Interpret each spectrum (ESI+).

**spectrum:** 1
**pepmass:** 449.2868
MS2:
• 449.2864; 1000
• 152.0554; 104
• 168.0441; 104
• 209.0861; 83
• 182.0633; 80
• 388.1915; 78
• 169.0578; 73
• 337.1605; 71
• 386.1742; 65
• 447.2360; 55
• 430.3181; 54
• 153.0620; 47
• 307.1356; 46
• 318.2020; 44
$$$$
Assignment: Ion formula probably C24H42NaO6+. This scan alone may not settle the call. RT = 331 s

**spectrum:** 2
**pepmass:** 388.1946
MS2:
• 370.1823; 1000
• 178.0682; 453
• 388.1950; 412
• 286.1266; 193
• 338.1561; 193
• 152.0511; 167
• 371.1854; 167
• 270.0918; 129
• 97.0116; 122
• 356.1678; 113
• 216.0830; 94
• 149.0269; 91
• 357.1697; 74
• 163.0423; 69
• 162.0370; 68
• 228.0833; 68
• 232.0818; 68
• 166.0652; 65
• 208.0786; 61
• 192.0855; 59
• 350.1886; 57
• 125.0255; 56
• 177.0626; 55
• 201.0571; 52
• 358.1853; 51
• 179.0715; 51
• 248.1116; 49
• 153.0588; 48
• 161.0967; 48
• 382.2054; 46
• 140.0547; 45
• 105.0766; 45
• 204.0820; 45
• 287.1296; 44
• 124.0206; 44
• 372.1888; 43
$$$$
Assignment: Ion formula probably C22H30NO3S+. RT = 340 s.
Annotated peaks: 388.1950 = C22H30NO3S+ precursor | 370.1823 = C22H28NO2S+ loss of H2O | 358.1853 = C21H28NO2S+ loss of CH2O | 356.1678 = C21H26NO2S+ loss of CH4O | 338.1561 = C21H24NOS+ loss of CH6O2 | 286.1266 = C17H20NOS+ | 248.1116 = C14H18NOS+ | 228.0833 = C14H14NS+ | 216.0830 = C13H14NS+ | 208.0786 = C11H14NOS+ | 204.0820 = C15H10N+ | 201.0571 = C9H13O3S+ | 178.0682 = C10H12NS+ | 163.0423 = C6H11O3S+ | 162.0370 = C9H8NS+ | 161.0967 = C11H13O+ | 153.0588 = C5H13O3S+ | 149.0269 = C5H9O3S+ | 124.0206 = C6H6NS+ | 97.0116 = C5H5S+

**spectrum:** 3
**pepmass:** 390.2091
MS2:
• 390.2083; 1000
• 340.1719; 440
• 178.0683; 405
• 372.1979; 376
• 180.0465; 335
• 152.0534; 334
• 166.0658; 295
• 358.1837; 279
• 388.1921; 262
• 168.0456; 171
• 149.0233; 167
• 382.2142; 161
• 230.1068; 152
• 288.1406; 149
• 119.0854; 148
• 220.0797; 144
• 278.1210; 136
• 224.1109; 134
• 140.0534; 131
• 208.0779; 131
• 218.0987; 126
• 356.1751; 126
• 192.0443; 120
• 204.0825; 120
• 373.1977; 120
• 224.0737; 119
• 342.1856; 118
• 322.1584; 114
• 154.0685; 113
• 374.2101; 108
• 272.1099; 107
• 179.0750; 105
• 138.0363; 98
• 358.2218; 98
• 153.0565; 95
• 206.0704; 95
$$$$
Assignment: Ion formula probably C22H32NO3S+. This scan alone may not settle the call. RT = 353 s.
Annotated peaks: 390.2083 = C22H32NO3S+ precursor | 372.1979 = C22H30NO2S+ loss of H2O | 358.1837 = C21H28NO2S+ loss of CH4O | 340.1719 = C21H26NOS+ loss of CH6O2 | 322.1584 = C18H26O3S+• | 288.1406 = C17H22NOS+ | 278.1210 = C15H20NO2S+ | 272.1099 = C16H18NOS+ | 224.1109 = C12H18NOS+ | 224.0737 = C11H14NO2S+ | 220.0797 = C12H14NOS+ | 218.0987 = C13H16NS+ | 208.0779 = C11H14NOS+ | 180.0465 = C9H10NOS+ | 178.0683 = C10H12NS+ | 154.0685 = C8H12NS+ | 149.0233 = C8H5O3+ | 140.0534 = C7H10NS+ | 138.0363 = C7H8NS+ | 119.0854 = C9H11+

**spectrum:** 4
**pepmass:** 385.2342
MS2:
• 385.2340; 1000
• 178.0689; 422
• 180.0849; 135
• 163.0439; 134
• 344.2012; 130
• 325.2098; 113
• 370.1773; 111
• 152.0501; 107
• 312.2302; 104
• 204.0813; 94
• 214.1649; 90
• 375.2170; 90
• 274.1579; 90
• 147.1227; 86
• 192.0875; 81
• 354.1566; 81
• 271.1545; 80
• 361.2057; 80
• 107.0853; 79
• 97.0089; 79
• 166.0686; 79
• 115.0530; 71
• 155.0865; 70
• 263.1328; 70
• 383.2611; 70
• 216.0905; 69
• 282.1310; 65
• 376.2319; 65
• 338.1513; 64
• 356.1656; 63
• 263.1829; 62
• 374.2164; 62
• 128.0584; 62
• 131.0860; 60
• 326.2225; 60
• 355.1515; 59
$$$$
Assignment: Ion formula probably C22H34NaO4+. This scan alone may not settle the call. Much of the strong signal is not assigned to this ion. RT = 353 s

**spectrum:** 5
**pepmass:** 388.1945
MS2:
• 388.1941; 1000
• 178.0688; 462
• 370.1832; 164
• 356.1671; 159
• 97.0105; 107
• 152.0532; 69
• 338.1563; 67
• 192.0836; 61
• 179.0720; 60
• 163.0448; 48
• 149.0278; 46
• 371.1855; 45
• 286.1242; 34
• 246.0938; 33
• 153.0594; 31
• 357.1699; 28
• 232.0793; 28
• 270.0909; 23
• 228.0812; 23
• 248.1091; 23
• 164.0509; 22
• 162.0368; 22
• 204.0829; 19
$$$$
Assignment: Ion formula probably C22H30NO3S+. RT = 365 s.
Annotated peaks: 388.1941 = C22H30NO3S+ precursor | 370.1832 = C22H28NO2S+ loss of H2O | 356.1671 = C21H26NO2S+ loss of CH4O | 338.1563 = C21H24NOS+ loss of CH6O2 | 286.1242 = C17H20NOS+ | 248.1091 = C14H18NOS+ | 246.0938 = C14H16NOS+ | 232.0793 = C13H14NOS+ | 204.0829 = C12H14NS+ | 192.0836 = C11H14NS+ | 178.0688 = C10H12NS+ | 163.0448 = C9H9NS+• | 162.0368 = C9H8NS+ | 97.0105 = C5H5S+

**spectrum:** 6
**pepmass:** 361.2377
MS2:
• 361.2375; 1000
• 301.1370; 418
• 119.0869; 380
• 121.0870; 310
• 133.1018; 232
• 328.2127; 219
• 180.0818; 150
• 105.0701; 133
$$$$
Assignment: Ion formula probably C20H34NaO4+. This scan alone may not settle the call. RT = 368 s

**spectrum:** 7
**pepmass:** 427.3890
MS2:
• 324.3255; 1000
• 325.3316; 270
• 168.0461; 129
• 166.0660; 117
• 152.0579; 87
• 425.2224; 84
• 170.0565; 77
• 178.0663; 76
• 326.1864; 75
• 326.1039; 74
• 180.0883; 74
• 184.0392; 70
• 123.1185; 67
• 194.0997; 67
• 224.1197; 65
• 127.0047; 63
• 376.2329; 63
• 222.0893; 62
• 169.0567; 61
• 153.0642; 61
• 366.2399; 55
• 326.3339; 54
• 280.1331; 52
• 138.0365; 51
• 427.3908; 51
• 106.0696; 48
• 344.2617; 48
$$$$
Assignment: Tentatively carboxymethyl-dimethyl-[3-(octadecanoylamino)propyl]azanium, CCCCCCCCCCCCCCCCCC(=O)NCCC[N+](C)(C)CC(=O)[O-] or a related isomer (C25H50N2O3, [M+H]+). This scan alone may not settle the call. RT = 383 s.
Ranked candidates for C25H50N2O3 [M+H]+: carboxymethyl-dimethyl-[3-(octadecanoylamino)propyl]azanium, CCCCCCCCCCCCCCCCCC(=O)NCCC[N+](C)(C)CC(=O)[O-], p=0.55 | CC(C)CCCCCCCCCCCCCCC(=O)NCCC[N+](C)(C)CC(=O)[O-], p=0.04 | other, p=0.41
Annotated peaks: 427.3908 = C25H51N2O3+ precursor | 324.3255 = C21H42NO+

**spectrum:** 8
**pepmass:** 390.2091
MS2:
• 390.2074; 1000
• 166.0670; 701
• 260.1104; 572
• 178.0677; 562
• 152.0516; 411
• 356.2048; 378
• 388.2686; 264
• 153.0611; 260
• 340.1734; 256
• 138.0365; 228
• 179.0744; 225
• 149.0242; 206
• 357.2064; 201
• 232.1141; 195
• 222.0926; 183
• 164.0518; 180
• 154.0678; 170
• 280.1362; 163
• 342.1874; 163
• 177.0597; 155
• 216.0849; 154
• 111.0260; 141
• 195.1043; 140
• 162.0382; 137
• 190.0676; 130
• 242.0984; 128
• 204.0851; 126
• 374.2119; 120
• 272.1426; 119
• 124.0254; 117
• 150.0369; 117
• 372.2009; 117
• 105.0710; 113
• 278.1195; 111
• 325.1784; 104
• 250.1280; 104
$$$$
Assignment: Ion formula probably C22H32NO3S+. RT = 392 s.
Ranked candidates for C22H31NO3S [M+H]+: CC(=Cc1csc(C)n1)C1CC=CCCCCCCC(=O)CCCC(=O)O1, p=0.14 | CC(=Cc1csc(C)n1)C1CC2OC2CC=CCCCCCCCC(=O)O1, p=0.05 | CC(=Cc1csc(C)n1)C1CCC(=O)CCCCCCC=CCCOC1=O, p=0.05 | other, p=0.76
Annotated peaks: 390.2074 = C22H32NO3S+ precursor | 372.2009 = C22H30NO2S+ loss of H2O | 342.1874 = C21H28NOS+ loss of CH4O2 | 340.1734 = C21H26NOS+ loss of CH6O2 | 325.1784 = C21H25O3+ loss of CH7NS | 280.1362 = C15H22NO2S+ | 278.1195 = C15H20NO2S+ | 272.1426 = C20H18N+ | 260.1104 = C15H18NOS+ | 242.0984 = C15H16NS+ | 232.1141 = C14H18NS+ | 216.0849 = C13H14NS+ | 204.0851 = C12H14NS+ | 195.1043 = C8H19O3S+ | 190.0676 = C11H12NS+ | 179.0744 = C7H15O3S+ | 178.0677 = C10H12NS+ | 177.0597 = C10H11NS+• | 164.0518 = C9H10NS+ | 162.0382 = C9H8NS+ | 154.0678 = C8H12NS+ | 153.0611 = C8H11NS+• | 150.0369 = C8H8NS+ | 149.0242 = C8H5O3+ | 138.0365 = C7H8NS+ | 111.0260 = C6H7S+

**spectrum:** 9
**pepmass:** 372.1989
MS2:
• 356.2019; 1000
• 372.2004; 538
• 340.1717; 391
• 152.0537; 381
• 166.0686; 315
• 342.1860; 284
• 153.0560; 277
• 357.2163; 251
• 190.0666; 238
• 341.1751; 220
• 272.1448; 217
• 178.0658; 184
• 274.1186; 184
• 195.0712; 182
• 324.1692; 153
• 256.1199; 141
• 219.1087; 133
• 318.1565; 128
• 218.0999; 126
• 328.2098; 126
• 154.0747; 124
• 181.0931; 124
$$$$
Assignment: Formula candidates: C22H30NO2S+ 0.19. Neutral losses: CH2O to 342.1860, CH4O to 340.1717, CO2 to 328.2098. RT = 393 s

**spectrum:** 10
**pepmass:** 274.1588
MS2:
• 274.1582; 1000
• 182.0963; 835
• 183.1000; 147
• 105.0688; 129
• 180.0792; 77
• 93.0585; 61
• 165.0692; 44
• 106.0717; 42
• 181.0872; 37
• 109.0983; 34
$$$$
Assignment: Likely formula C20H19N ([M+H]+, ion C20H20N+). Likely class: Benzene and substituted derivatives. This scan alone may not settle the call. RT = 414 s.
Annotated peaks: 274.1582 = C20H20N+ precursor | 182.0963 = C13H12N+ loss of C7H8 | 165.0692 = C13H9+ | 105.0688 = C8H9+

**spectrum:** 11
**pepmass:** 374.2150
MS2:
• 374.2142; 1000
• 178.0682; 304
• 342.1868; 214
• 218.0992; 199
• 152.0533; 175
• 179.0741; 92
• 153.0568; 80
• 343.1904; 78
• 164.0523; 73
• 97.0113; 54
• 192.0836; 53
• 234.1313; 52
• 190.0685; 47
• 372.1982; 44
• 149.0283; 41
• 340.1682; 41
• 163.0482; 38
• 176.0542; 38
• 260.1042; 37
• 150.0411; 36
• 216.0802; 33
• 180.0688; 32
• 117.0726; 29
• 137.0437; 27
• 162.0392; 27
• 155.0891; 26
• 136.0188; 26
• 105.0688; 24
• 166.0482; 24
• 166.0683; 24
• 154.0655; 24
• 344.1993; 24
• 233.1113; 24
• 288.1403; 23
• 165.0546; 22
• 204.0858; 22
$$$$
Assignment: Formula candidates: C22H32NO2S+ 0.34. Neutral losses: CH4O to 342.1868. RT = 419 s

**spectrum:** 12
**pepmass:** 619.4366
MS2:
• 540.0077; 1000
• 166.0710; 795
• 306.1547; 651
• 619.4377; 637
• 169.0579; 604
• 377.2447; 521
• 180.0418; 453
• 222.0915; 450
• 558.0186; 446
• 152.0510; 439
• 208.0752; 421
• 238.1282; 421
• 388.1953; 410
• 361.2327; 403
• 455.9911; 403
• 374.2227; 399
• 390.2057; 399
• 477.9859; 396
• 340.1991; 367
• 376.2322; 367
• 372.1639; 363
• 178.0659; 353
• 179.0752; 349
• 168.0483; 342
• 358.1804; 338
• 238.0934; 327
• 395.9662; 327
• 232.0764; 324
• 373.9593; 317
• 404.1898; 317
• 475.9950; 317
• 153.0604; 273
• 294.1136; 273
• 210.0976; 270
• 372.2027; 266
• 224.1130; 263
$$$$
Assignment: Ion formula probably C31H64NaO10+. Another ion of the same compound would help confirm this. Much of the strong signal is not assigned to this ion. RT = 421 s

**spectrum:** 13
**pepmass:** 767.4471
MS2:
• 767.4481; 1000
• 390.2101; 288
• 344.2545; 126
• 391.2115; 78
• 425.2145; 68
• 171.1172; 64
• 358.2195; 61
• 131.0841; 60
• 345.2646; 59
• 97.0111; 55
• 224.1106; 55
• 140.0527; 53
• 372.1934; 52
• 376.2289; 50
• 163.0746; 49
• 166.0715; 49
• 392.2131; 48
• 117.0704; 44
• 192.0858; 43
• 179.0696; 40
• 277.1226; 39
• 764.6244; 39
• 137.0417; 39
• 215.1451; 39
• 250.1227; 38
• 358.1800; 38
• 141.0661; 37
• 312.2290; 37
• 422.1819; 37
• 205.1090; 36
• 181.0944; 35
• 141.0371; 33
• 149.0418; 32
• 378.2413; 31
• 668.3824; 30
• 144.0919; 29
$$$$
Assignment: Fragments with one fitting formula: 171.1172 C13H15+, 117.0704 C9H9+. RT = 429 s

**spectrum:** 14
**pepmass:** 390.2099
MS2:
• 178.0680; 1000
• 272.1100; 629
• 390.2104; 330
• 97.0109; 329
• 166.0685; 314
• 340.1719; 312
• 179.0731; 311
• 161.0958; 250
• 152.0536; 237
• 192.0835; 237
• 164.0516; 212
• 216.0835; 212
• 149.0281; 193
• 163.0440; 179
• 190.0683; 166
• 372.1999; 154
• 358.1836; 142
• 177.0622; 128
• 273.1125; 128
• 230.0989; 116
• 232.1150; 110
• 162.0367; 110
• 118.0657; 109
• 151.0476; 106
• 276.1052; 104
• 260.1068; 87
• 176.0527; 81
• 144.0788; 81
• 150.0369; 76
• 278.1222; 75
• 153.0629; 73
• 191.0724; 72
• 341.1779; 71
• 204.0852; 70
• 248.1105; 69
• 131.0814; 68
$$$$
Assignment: Ion formula probably C22H32NO3S+. RT = 444 s.
Annotated peaks: 390.2104 = C22H32NO3S+ precursor | 372.1999 = C22H30NO2S+ loss of H2O | 358.1836 = C21H28NO2S+ loss of CH4O | 340.1719 = C21H26NOS+ loss of CH6O2 | 278.1222 = C15H20NO2S+ | 276.1052 = C15H18NO2S+ | 272.1100 = C16H18NOS+ | 248.1105 = C14H18NOS+ | 232.1150 = C14H18NS+ | 230.0989 = C14H16NS+ | 216.0835 = C13H14NS+ | 204.0852 = C12H14NS+ | 192.0835 = C11H14NS+ | 190.0683 = C11H12NS+ | 178.0680 = C10H12NS+ | 176.0527 = C10H10NS+ | 163.0440 = C9H9NS+• | 162.0367 = C9H8NS+ | 161.0958 = C11H13O+ | 150.0369 = C8H8NS+ | 118.0657 = C8H8N+ | 97.0109 = C5H5S+

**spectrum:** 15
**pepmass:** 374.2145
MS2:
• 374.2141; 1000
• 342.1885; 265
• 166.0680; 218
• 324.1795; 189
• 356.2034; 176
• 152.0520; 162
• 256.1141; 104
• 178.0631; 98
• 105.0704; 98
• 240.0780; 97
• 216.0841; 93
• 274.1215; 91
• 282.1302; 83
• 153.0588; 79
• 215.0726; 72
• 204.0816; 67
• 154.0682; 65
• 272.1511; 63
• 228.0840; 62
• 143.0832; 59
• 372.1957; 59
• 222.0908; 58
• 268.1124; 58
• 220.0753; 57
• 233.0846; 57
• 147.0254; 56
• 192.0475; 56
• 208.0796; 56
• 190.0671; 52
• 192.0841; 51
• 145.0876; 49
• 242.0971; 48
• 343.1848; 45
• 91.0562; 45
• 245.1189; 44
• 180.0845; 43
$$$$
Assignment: Ion formula probably C25H28NO2+. Possibly formed in the source. RT = 448 s

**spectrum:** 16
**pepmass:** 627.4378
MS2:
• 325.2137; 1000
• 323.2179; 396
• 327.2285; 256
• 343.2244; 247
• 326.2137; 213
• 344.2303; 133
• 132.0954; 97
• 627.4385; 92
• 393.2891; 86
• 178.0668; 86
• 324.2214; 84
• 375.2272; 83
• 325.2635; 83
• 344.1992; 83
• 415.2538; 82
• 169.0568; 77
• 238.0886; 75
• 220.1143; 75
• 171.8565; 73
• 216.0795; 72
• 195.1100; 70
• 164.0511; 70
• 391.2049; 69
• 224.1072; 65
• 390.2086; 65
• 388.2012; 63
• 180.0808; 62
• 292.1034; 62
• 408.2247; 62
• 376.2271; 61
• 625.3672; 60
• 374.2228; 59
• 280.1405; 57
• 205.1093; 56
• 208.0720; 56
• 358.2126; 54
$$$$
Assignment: Ion formula C40H60NaO4+; adduct and structure open. This scan alone may not settle the call. RT = 458 s.
Annotated peaks: 627.4385 = C40H60NaO4+ precursor | 375.2272 = C24H32NaO2+ | 344.2303 = C20H33NaO3+• | 327.2285 = C20H32NaO2+ | 325.2137 = C20H30NaO2+ | 323.2179 = C17H32NaO4+

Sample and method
Sample origin: Cyanobacteria
MS platform: maXis
Project: Cyanobacteria Plate 32 33 34
